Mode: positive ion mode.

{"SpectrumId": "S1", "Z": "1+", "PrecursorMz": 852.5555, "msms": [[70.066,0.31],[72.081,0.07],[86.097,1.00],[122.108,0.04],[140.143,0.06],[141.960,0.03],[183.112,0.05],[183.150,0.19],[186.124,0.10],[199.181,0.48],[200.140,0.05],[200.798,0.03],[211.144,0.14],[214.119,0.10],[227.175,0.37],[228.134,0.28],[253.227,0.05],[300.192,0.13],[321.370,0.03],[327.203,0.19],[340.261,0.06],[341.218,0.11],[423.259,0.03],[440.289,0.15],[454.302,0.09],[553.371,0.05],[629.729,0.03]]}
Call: Fragments with one fitting formula: 86.097 C5H12N+, 72.081 C4H10N+, 70.066 C4H8N+. Possible markers: 86.097 (leucine or isoleucine immonium), 70.066 (proline immonium). No confident formula. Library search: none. Retention time: 370 s.

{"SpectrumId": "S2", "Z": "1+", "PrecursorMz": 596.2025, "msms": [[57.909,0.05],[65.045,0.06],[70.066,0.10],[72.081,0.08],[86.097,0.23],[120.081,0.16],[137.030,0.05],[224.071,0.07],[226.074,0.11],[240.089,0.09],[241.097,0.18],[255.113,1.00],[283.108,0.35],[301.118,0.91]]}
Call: Fragments with one fitting formula: 120.081 C8H10N+, 86.097 C5H12N+, 70.066 C4H8N+. Possible markers: 120.081 (phenylalanine immonium), 86.097 (leucine or isoleucine immonium). Ranked ion formulas (unconfirmed): C28H33F3N3O6S+, score 0.29. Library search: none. Retention time: 363 s.

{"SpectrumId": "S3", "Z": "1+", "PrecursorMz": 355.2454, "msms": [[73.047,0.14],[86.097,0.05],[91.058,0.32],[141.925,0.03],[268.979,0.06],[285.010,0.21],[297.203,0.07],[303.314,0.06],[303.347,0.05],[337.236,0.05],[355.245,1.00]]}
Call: Reads as siloxane background ion. (p = 0.95). Retention time: 374 s.

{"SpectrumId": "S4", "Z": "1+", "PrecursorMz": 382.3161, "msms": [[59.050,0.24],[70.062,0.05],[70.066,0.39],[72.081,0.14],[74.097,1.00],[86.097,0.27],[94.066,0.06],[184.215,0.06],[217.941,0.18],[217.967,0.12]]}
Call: Fragments with one fitting formula: 86.097 C5H12N+, 74.097 C4H12N+, 70.066 C4H8N+. Possible markers: 86.097 (leucine or isoleucine immonium), 70.066 (proline immonium). No confident formula. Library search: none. Retention time: 369 s.

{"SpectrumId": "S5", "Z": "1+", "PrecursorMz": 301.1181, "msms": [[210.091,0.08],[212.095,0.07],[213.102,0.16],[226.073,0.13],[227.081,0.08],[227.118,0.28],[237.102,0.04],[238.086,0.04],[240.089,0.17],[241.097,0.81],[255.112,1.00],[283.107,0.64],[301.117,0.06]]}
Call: Mass differences fit H2O to 283.107, CH2O2 to 255.112, C2H4O2 to 241.097, C2H2O3 to 227.118. Assigned ions: 241.097 C14H13N2O2+, 227.118 C14H15N2O+, 213.102 C13H13N2O+. C16H17N2O4+; most likely C16H16N2O4 as [M+H]+. No structure assigned. Retention time: 367 s.

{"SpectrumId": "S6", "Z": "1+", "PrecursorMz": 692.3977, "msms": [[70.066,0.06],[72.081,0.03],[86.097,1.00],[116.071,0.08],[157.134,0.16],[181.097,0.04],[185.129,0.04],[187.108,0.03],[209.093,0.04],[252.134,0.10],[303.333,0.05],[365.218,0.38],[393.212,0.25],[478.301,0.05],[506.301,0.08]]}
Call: Ion formula probably C33H54N7O9+. This spectrum alone may not be enough to confirm it. (p = 0.51). Retention time: 370 s.

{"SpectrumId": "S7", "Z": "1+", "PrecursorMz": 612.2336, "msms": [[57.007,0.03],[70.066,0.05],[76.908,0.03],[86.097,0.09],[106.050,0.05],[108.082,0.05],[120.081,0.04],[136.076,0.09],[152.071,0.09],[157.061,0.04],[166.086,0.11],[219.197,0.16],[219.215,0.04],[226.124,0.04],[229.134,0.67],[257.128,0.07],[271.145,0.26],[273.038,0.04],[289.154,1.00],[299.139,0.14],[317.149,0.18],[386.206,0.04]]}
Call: Fragments with one fitting formula: 152.071 C8H10NO2+, 136.076 C8H10NO+, 70.066 C4H8N+. No confident formula. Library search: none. Retention time: 374 s.

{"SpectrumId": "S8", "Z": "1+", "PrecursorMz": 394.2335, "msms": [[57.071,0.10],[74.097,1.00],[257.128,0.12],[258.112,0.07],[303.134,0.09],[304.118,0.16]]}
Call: Fragments with one fitting formula: 74.097 C4H12N+. Ranked ion formulas (unconfirmed): C20H32N3O5+, score 0.10. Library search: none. Retention time: 377 s.

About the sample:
Species: Leptolyngbya boryana PCC 6306
Instrument: Q Exactive HF
Sample metadata: setting: shaking flask culture; material: culture supernatant; extract: solid phase extraction
Project: Non-targeted metabolomics with extracts of 20 cyanobacterial strains - contribution to microbeMASST
Keywords: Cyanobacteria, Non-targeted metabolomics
